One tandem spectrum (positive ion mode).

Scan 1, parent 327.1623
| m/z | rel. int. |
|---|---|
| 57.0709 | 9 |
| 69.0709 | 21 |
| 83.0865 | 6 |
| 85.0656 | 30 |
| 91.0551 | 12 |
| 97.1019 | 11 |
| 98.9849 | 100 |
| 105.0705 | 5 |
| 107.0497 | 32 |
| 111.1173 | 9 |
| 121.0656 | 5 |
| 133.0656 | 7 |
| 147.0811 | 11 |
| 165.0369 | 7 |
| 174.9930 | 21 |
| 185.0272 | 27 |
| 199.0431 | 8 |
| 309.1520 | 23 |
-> Fragments with one fitting formula: 121.0656 C8H9O+, 111.1173 C8H15+, 105.0705 C8H9+, 97.1019 C7H13+, 91.0551 C7H7+, 85.0656 C5H9O+, 83.0865 C6H11+, 69.0709 C5H9+, 57.0709 C4H9+. Formula: undetermined. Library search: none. Retention time: 72 s.

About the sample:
Organism: Solirubrobacter_sp
MS platform: Q Exactive
Preparation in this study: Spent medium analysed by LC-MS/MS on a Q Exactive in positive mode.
This injection: material: spent medium; method: Q Exactive, positive mode, LC-MS/MS; strain: URHD0082; treatment: bacterial isolate incubation in plant exudates
Study: Avena isolates exudates uptake
Keywords: Avena, isolates, exudates, uptake
